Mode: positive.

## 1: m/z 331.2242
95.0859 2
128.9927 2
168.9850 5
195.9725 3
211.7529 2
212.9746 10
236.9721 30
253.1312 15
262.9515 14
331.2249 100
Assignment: The ion is C19H32NaO3+. This ion alone may not settle the call. RT = 13.4 min

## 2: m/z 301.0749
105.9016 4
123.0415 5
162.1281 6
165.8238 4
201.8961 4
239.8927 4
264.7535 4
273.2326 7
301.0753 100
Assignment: Ion formula probably C14H13N4O2S+. This scan alone may not settle the call. RT = 13.4 min

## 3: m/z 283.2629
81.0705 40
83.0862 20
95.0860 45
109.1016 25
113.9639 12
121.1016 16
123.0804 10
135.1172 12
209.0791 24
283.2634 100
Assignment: Ion C18H35O2+, likely [M+H]+ of C18H34O2; structure open. Confidence 0.75. RT = 13.4 min

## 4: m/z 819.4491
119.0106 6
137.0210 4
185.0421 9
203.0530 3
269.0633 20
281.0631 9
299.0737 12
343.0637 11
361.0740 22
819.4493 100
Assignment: Ion C42H68NaO14+, likely [M+Na]+ of C42H68O14; structure open. Likely class: Prenol lipids. Confidence 0.98. RT = 13.5 min.
Chance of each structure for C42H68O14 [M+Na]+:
Soyasaponin III, CC1(C)CC(O)C2(C)CCC3(C)C(=CCC4C5(C)CCC(OC6OC(C(=O)O)C(O)C(O)C6OC6OC(CO)C(O)C(O)C6O)C(C)(CO)C5CCC43C)C2C1: 47%
CC1(C)CCC2(CO)C(O)CC3(C)C(=CCC4C5(C)CCC(OC6OC(C(=O)O)C(O)C(O)C6OC6OC(CO)C(O)C(O)C6O)C(C)(C)C5CCC43C)C2C1: 5%
CC1(C)CCC2(C(=O)O)CCC3(C)C(CCC4C5(C)CCCC(C)(OC6OC(C(=O)O)C(O)C(O)C6OC6OC(CO)C(O)C(O)C6O)C5CCC43C)C2(C)C1: 4%
something else: 44%

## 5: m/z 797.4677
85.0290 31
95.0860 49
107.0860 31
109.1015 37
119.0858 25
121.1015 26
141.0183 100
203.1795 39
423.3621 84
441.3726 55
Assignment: Peaks explained: 423.3621 C30H47O+, 141.0183 C6H5O4+. Tentatively Soyasaponin III, CC1(C)CC(O)C2(C)CCC3(C)C(=CCC4C5(C)CCC(OC6OC(C(=O)O)C(O)C(O)C6OC6OC(CO)C(O)C(O)C6O)C(C)(CO)C5CCC43C)C2C1 or a related isomer (C42H68O14, [M+H]+). Confidence 0.52. RT = 13.5 min.
Chance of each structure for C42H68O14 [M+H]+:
Soyasaponin III, CC1(C)CC(O)C2(C)CCC3(C)C(=CCC4C5(C)CCC(OC6OC(C(=O)O)C(O)C(O)C6OC6OC(CO)C(O)C(O)C6O)C(C)(CO)C5CCC43C)C2C1: 29%
something else: 71%

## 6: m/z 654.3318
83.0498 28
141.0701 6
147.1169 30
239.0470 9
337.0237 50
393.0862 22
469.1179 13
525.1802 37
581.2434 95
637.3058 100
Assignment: [M+NH4]+ of C33H50O8P2; best candidate, uncertain: CC(C)(C)c1ccc(OP2(=O)OCC3(CO2)COP(=O)(Oc2ccc(C(C)(C)C)cc2C(C)(C)C)OC3)c(C(C)(C)C)c1. Likely class: Organic phosphoric acids and derivatives. Confidence 0.66. RT = 13.6 min.
Chance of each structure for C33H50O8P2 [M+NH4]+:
CC(C)(C)c1ccc(OP2(=O)OCC3(CO2)COP(=O)(Oc2ccc(C(C)(C)C)cc2C(C)(C)C)OC3)c(C(C)(C)C)c1: 66%
something else: 34%

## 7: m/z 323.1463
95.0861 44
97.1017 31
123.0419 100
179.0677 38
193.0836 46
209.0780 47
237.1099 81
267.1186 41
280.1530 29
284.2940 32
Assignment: Ion formula probably C15H24NaO6+. Confidence 0.65. RT = 13.7 min

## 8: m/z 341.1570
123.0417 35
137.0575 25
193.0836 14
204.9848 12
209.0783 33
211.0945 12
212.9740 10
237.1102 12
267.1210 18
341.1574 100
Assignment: Ion C15H26NaO7+, likely [M+Na]+ of C15H26O7; structure open. Confidence 0.75. RT = 13.8 min

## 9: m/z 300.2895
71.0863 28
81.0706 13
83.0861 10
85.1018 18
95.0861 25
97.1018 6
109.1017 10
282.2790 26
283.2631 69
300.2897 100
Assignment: Peaks explained: 283.2631 C18H35O2+, 282.2790 C18H36NO+, 71.0863 C5H11+. [M+H]+ of C18H37NO2; probably Palmitoylethanolamide, CCCCCCCCCCCCCCCC(=O)NCCO or a near isomer. Likely class: Organonitrogen compounds. Confidence 0.75. RT = 13.9 min.
Chance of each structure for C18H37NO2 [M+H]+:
Palmitoylethanolamide, CCCCCCCCCCCCCCCC(=O)NCCO: 75%
2-aminoethyl hexadecanoate, CCCCCCCCCCCCCCCC(=O)OCCN: 4%
something else: 21%

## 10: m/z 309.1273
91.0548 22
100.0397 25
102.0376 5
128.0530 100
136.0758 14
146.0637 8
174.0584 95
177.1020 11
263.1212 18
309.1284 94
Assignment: [M+H]+ of C15H20N2O3S, probably benzylpenilloic acid, CC1(C)SC(CNC(=O)Cc2ccccc2)NC1C(=O)O. Likely class: Carboxylic acids and derivatives. Confidence 0.77. RT = 13.9 min.
Chance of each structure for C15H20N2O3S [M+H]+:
benzylpenilloic acid, CC1(C)SC(CNC(=O)Cc2ccccc2)NC1C(=O)O: 77%
something else: 23%

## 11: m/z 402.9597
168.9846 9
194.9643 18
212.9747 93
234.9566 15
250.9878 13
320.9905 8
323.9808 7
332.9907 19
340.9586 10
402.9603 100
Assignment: Reads as inorganic or metal-containing ion. Confidence 0.80. RT = 13.9 min

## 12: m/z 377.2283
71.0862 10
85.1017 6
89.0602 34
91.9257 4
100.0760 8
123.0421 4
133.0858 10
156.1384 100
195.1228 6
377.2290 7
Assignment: Ranked ion formulas (unconfirmed): C17H33N2O7+ (score 0.76, explains 76%). By mass alone: 156.1384 C9H18NO+, 133.0858 C6H13O3+, 100.0760 C5H10NO+, 89.0602 C4H9O2+, 71.0862 C5H11+. RT = 13.9 min

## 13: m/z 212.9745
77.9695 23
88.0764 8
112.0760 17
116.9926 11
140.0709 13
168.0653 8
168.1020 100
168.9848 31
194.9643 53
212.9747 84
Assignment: Losses from the precursor: H2O to 194.9643, CO2 to 168.9848. RT = 14.0 min

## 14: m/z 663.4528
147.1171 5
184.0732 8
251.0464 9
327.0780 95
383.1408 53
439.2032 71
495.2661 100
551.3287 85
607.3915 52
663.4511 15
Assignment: Losses from the precursor: C4H8 to 607.3915. By mass alone: 147.1171 C11H15+. RT = 14.0 min

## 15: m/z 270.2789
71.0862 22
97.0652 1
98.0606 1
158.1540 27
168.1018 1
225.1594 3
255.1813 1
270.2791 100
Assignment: [M+H]+ of C17H35NO; best candidate, uncertain: N-octylnonanamide, CCCCCCCCNC(=O)CCCCCCCC. Likely class: Fatty Acyls. Confidence 0.67. RT = 14.0 min.
Chance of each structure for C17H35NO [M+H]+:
N-octylnonanamide, CCCCCCCCNC(=O)CCCCCCCC: 67%
something else: 33%

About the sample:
Organism listed for the study: Streptomyces
MS platform: Q Exactive
Study: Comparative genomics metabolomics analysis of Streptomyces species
